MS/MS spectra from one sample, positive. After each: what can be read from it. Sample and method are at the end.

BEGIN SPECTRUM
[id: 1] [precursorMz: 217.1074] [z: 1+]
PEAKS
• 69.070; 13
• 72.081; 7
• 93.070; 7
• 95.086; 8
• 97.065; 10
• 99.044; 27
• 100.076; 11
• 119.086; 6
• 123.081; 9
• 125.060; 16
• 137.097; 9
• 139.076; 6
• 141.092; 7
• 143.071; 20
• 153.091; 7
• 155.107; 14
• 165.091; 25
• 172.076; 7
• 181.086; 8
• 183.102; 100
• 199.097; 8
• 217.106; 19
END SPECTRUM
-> Composition C10H17O5+; not identified further. It comes off at 2.2 min.

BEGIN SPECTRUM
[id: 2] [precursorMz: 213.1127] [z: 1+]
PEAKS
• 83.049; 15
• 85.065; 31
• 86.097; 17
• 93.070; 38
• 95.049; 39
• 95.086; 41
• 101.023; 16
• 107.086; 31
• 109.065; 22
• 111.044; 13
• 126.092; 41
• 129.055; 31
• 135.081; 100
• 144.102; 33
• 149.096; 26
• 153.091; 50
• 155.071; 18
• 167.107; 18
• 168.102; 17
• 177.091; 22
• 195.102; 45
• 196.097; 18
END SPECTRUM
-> Losses from the precursor: H2O to 195.102, 2 H2O to 177.091, C2H4O2 to 153.091, CH2O2 + H2O to 149.096. Low-mass fragments fit 155.071 C8H11O3+, 149.096 C10H13O+, 144.102 C7H14NO2+, 135.081 C9H11O+, 129.055 C6H9O3+, 111.044 C6H7O2+, 109.065 C7H9O+, 107.086 C8H11+, 101.023 C4H5O3+, 95.086 C7H11+, 95.049 C6H7O+, 93.070 C7H9+, 85.065 C5H9O+, 83.049 C5H7O+. It comes off at 2.0 min.

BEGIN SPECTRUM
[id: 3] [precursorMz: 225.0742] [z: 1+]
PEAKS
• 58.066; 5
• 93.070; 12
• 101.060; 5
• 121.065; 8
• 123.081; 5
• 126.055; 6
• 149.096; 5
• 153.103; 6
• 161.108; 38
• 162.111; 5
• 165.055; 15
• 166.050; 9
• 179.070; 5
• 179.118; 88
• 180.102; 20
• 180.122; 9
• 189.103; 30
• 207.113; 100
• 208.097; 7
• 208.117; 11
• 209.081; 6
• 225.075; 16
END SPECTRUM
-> Ion formula probably C9H14NaO5+. This scan alone may not settle the call. Some main peaks are unassigned, so the spectrum may be mixed. It comes off at 2.2 min.

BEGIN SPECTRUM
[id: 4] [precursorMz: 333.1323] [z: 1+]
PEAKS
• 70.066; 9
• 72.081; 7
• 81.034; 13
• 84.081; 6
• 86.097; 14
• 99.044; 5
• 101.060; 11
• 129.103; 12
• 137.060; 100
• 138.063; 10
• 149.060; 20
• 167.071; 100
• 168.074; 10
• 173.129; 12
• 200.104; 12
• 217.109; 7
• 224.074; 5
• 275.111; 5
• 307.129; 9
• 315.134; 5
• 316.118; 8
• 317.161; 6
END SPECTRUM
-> Possibly a dimer of the ion at 167.071. Low-mass fragments fit 173.129 C8H17N2O2+, 129.103 C6H13N2O+, 101.060 C5H9O2+, 99.044 C5H7O2+, 86.097 C5H12N+, 84.081 C5H10N+, 81.034 C5H5O+, 72.081 C4H10N+, 70.066 C4H8N+. It comes off at 2.2 min.

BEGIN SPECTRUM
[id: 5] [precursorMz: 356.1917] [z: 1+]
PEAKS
• 70.065; 30
• 83.049; 16 C5H7O+
• 86.097; 20
• 95.049; 15 C6H7O+
• 96.044; 23
• 103.039; 28 C4H7O3+
• 111.044; 31 C6H7O2+
• 114.055; 41
• 116.071; 71
• 123.044; 17 C7H7O2+
• 129.055; 15 C6H9O3+
• 139.039; 25 C7H7O3+
• 147.044; 18 C9H7O2+
• 163.039; 100 C9H7O3+
• 164.042; 31
• 165.055; 34 C9H9O3+
• 197.129; 19
• 215.139; 22
• 220.097; 23
• 297.156; 29 C12H25O8+ loss of C2H5NO
• 303.087; 25
• 339.170; 18
END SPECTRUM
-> Ion formula probably C14H30NO9+. The call may need more than this one scan. It comes off at 2.1 min.

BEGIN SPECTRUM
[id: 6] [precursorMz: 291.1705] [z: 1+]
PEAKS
• 55.055; 10 C4H7+
• 69.070; 6 C5H9+
• 70.065; 26 C4H8N+
• 72.081; 7 C4H10N+
• 80.050; 26 C5H6N+
• 81.034; 5 C5H5O+
• 83.049; 6 C5H7O+
• 86.097; 6 C5H12N+
• 97.065; 8 C6H9O+
• 101.060; 19 C5H9O2+
• 114.055; 22 C5H8NO2+
• 116.071; 45 C5H10NO2+
• 166.123; 7 C10H16NO+
• 173.009; 4
• 174.055; 29 C10H8NO2+
• 192.066; 25 C10H10NO3+ loss of C6H13N
• 212.129; 6 C11H18NO3+ loss of C5H5N
• 239.128; 5
• 246.112; 4 C14H16NO3+ loss of C2H7N
• 274.107; 23
• 274.143; 4 C16H20NO3+ loss of NH3
• 291.170; 100 precursor
END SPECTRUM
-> Ion formula probably C16H23N2O3+. It comes off at 2.2 min.
Structure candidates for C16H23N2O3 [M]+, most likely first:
  0.15 O=C(O)C1CCCN1C(=O)CCCCC[n+]1ccccc1 (in silico)
  0.85 none of these

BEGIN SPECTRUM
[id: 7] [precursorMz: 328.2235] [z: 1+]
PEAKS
• 59.050; 6 C3H7O+
• 70.065; 14 C4H8N+
• 72.081; 36 C4H10N+
• 86.097; 42 C5H12N+
• 87.044; 13 C4H7O2+
• 89.060; 3
• 103.039; 47 C4H7O3+
• 103.076; 8 C5H11O2+
• 116.071; 100 C5H10NO2+
• 117.074; 4
• 120.081; 8 C8H10N+
• 147.066; 4
• 163.097; 3
• 170.118; 4
• 184.134; 2
• 185.165; 45 C10H21N2O+
• 186.169; 4
• 187.145; 2
• 213.160; 15 C11H21N2O2+
• 214.164; 2
• 265.129; 9
• 311.134; 3
END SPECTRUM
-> Tentatively Ile-Val-Pro, CCC(C)C(N)C(=O)NC(C(=O)N1CCCC1C(=O)O)C(C)C or a related isomer (C16H29N3O4, [M+H]+). It comes off at 2.2 min.

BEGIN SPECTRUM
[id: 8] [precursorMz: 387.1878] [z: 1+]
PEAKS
• 70.065; 1 C4H8N+
• 72.081; 1 C4H10N+
• 81.034; 1 C5H5O+
• 84.081; 2 C5H10N+
• 86.097; 2 C5H12N+
• 87.044; 2 C4H7O2+
• 89.060; 1
• 97.029; 1 C5H5O2+
• 100.076; 1 C5H10NO+
• 101.060; 3 C5H9O2+
• 116.071; 2 C5H10NO2+
• 132.066; 4 C5H10NO3+
• 144.102; 1
• 215.103; 1
• 259.129; 3 C11H19N2O5+
• 261.135; 1
• 279.146; 2 C13H19N4O3+
• 297.156; 23 C13H21N4O4+ loss of C3H6O3
• 298.160; 4
• 339.167; 1 C15H23N4O5+ loss of CH4O2
• 369.178; 4 C16H25N4O6+ loss of H2O
• 387.188; 100 precursor
END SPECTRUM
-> Ion formula probably C16H27N4O7+. It comes off at 2.1 min.

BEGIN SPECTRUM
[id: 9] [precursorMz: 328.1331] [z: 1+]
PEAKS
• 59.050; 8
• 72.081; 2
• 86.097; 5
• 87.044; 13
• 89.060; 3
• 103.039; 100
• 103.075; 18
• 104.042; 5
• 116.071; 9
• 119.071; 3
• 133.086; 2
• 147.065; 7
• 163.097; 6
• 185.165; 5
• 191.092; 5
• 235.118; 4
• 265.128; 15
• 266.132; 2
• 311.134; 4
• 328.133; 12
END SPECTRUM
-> Low-mass fragments fit 116.071 C5H10NO2+, 103.075 C5H11O2+, 103.039 C4H7O3+, 87.044 C4H7O2+, 86.097 C5H12N+, 59.050 C3H7O+. Ranked ion formulas (unconfirmed): C14H22N3O4S+ (score 0.15, explains 75%). It comes off at 2.1 min.

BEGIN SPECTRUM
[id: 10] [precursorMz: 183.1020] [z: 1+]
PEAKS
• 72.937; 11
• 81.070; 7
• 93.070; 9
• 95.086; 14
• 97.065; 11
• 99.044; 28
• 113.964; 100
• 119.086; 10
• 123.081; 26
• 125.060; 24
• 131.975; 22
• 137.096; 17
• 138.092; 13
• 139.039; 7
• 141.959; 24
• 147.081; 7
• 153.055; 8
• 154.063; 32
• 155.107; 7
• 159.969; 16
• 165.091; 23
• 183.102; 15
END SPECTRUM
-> Composition C10H15O3+; not identified further. This scan alone may not settle the call. It comes off at 2.2 min.

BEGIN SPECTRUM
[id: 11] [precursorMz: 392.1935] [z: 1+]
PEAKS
• 57.070; 10 C4H9+
• 70.065; 21
• 71.086; 22 C5H11+
• 81.034; 9 C5H5O+
• 84.081; 10
• 86.097; 37
• 116.071; 41
• 120.081; 18
• 136.076; 29
• 137.060; 6 C8H9O2+
• 139.039; 9 C7H7O3+
• 149.024; 100 C8H5O3+
• 150.027; 15
• 163.075; 9 C10H11O2+
• 167.034; 10 C8H7O4+
• 167.057; 13
• 167.071; 11 C9H11O3+
• 195.102; 7 C11H15O3+
• 213.113; 18 C11H17O4+
• 233.165; 10
• 245.092; 7
• 249.160; 18
END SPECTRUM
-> Ion formula probably C17H30NO9+. It comes off at 2.2 min.

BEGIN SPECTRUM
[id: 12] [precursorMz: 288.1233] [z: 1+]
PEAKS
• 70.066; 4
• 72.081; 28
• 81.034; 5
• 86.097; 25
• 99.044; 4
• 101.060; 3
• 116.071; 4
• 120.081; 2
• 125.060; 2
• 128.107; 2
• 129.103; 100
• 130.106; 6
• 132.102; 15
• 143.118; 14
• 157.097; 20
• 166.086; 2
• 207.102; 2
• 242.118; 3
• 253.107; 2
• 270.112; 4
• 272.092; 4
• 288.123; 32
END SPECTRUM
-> Low-mass fragments fit 157.097 C7H13N2O2+, 143.118 C7H15N2O+, 132.102 C6H14NO2+, 129.103 C6H13N2O+, 86.097 C5H12N+, 81.034 C5H5O+, 72.081 C4H10N+. Commonly read as 86.097 (leucine or isoleucine immonium), though other structures fit. It comes off at 2.2 min.

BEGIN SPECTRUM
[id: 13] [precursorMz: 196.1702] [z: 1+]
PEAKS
• 105.070; 4 C8H9+ loss of C4H13NO
• 119.086; 9 C9H11+ loss of C3H11NO
• 121.101; 2
• 150.092; 2
• 161.133; 23 C12H17+ loss of H2O + NH3
• 162.136; 3
• 178.087; 4
• 179.143; 100 C12H19O+ loss of NH3
• 180.147; 14
• 196.170; 28 precursor
END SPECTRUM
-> Ion formula probably C12H22NO+. It comes off at 2.0 min.

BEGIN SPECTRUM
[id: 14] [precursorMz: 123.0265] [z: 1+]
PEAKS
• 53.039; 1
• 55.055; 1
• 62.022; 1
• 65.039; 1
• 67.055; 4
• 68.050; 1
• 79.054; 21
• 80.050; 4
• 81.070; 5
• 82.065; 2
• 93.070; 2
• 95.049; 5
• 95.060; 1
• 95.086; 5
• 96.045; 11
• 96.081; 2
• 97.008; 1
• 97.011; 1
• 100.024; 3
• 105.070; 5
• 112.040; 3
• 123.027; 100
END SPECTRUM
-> No confident match or formula. It comes off at 2.1 min.

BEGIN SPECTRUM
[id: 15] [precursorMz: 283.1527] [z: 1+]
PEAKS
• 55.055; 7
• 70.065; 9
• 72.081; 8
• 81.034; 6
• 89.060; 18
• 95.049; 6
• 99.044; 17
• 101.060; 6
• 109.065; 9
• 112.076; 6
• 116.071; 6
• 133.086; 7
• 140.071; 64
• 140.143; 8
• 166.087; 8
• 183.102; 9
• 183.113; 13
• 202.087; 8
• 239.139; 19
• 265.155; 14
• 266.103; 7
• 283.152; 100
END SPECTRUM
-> Low-mass fragments fit 140.143 C9H18N+, 133.086 C6H13O3+, 116.071 C5H10NO2+, 112.076 C6H10NO+, 109.065 C7H9O+, 101.060 C5H9O2+, 99.044 C5H7O2+, 95.049 C6H7O+, 89.060 C4H9O2+, 81.034 C5H5O+, 72.081 C4H10N+, 70.065 C4H8N+, 55.055 C4H7+. Commonly read as 89.060 (polyethylene glycol unit), though other structures fit. It comes off at 2.2 min.

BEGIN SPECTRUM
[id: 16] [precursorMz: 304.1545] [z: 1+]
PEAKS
• 137.060; 11 C8H9O2+
• 138.063; 3
• 152.071; 9 C8H10NO2+
• 176.071; 2
• 177.079; 4
• 187.100; 2
• 205.098; 2
• 258.149; 2
• 275.115; 77 C15H17NO4+•
• 276.119; 13
• 289.131; 4
• 304.154; 100 precursor
END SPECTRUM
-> Likely formula C17H21NO4 ([M+H]+, ion C17H22NO4+). This scan alone may not settle the call. It comes off at 2.1 min.

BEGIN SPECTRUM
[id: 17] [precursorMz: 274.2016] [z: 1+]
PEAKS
• 55.055; 29 C4H7+
• 70.065; 27 C4H8N+
• 81.034; 58 C5H5O+
• 86.097; 30 C5H12N+
• 95.049; 53 C6H7O+
• 99.044; 41 C5H7O2+
• 101.060; 63 C5H9O2+
• 109.065; 36 C7H9O+
• 114.055; 48 C5H8NO2+
• 123.044; 42 C7H7O2+
• 136.113; 76 C9H14N+
• 165.055; 31
• 165.091; 30
• 175.087; 41
• 179.071; 48
• 230.118; 32
• 239.092; 38
• 239.128; 31
• 241.144; 41
• 256.097; 31
• 258.113; 100
• 274.201; 64 precursor
END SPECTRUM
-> Ion formula probably C14H28NO4+. It comes off at 2.1 min.

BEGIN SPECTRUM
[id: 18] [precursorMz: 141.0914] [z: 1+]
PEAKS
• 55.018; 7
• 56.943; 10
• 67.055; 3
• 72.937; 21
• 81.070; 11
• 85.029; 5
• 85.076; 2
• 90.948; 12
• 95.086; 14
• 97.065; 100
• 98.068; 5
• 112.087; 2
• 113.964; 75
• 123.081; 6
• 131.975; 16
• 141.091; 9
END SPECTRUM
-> Composition C8H13O2+; not identified further. Some main peaks are unassigned, so the spectrum may be mixed. It comes off at 2.2 min.

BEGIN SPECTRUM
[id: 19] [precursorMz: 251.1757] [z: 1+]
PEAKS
• 55.055; 3 C4H7+
• 59.050; 1 C3H7O+
• 71.049; 1 C4H7O+
• 81.070; 1 C6H9+
• 83.049; 2 C5H7O+
• 101.060; 5 C5H9O2+
• 143.071; 2
• 151.123; 13 C9H15N2+
• 155.107; 2 C9H15O2+ loss of C5H8N2
• 179.107; 2 C11H15O2+ loss of C3H8N2
• 181.072; 1
• 189.091; 1
• 191.071; 1
• 197.118; 3
• 205.086; 2
• 206.081; 1
• 215.128; 2
• 217.107; 2
• 234.076; 2
• 234.113; 3
• 235.097; 4
• 251.176; 100 precursor
END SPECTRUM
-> Ion formula probably C14H23N2O2+. It comes off at 2.2 min.

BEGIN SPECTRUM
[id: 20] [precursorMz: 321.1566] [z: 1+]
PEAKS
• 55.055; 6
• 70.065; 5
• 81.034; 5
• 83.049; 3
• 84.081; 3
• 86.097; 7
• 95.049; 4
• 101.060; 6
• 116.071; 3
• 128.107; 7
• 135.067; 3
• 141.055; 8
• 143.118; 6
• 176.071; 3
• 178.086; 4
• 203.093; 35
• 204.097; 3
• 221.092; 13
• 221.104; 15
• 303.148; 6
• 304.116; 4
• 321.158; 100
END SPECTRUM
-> Ranked ion formulas (unconfirmed): C15H21N4O4+ (score 0.82, explains 92%). If right, neutral C15H20N4O4, [M+H]+. If C15H21N4O4+: peaks explained: 221.104 C10H13N4O2+, 221.092 C11H13N2O3+, 203.093 C10H11N4O+, 178.086 C10H12NO2+, 176.071 C10H10NO2+, 143.118 C7H15N2O+, 141.055 C7H9O3+, 135.067 C6H7N4+, 128.107 C7H14NO+, 116.071 C5H10NO2+, 101.060 C5H9O2+, 95.049 C6H7O+, 86.097 C5H12N+, 84.081 C5H10N+, 83.049 C5H7O+, 81.034 C5H5O+, 70.065 C4H8N+, 55.055 C4H7+. It comes off at 2.2 min.

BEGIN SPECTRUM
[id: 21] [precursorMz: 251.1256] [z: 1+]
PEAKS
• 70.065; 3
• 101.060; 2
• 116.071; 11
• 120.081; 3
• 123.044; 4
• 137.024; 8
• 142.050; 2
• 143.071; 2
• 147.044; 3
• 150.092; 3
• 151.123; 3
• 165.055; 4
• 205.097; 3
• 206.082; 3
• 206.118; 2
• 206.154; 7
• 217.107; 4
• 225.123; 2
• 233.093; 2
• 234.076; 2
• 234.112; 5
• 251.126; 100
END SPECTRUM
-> Low-mass fragments fit 143.071 C7H11O3+, 120.081 C8H10N+, 116.071 C5H10NO2+, 101.060 C5H9O2+, 70.065 C4H8N+. Commonly read as 120.081 (phenylalanine immonium), 70.065 (proline immonium), though other structures fit. It comes off at 2.2 min.

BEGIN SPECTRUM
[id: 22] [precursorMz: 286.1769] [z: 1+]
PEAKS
• 70.065; 13 C4H8N+
• 72.081; 25 C4H10N+
• 75.056; 3
• 86.097; 37 C5H12N+
• 116.071; 97 C5H10NO2+
• 117.074; 5
• 128.107; 4
• 129.103; 100 C6H13N2O+
• 132.102; 19 C6H14NO2+
• 143.118; 41 C7H15N2O+
• 144.121; 3
• 157.097; 21 C7H13N2O2+
• 171.113; 6 C8H15N2O2+
• 268.097; 2
END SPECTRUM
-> Tentatively Gly-Ile-Pro, CCC(C)C(NC(=O)CN)C(=O)N1CCCC1C(=O)O or a related isomer (C13H23N3O4, [M+H]+). Class: Carboxylic acids and derivatives. It comes off at 2.0 min.
Structure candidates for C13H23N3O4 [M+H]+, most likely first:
  0.50 Gly-Ile-Pro, CCC(C)C(NC(=O)CN)C(=O)N1CCCC1C(=O)O
  0.07 Gly-Leu-Pro, CC(C)CC(NC(=O)CN)C(=O)N1CCCC1C(=O)O
  0.43 none of these

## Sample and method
Organism: Homo sapiens
MS platform: Q Exactive
Study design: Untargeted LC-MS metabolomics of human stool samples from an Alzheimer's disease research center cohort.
Sample: material: stool
Title: U19 Stanford ADRC Samples
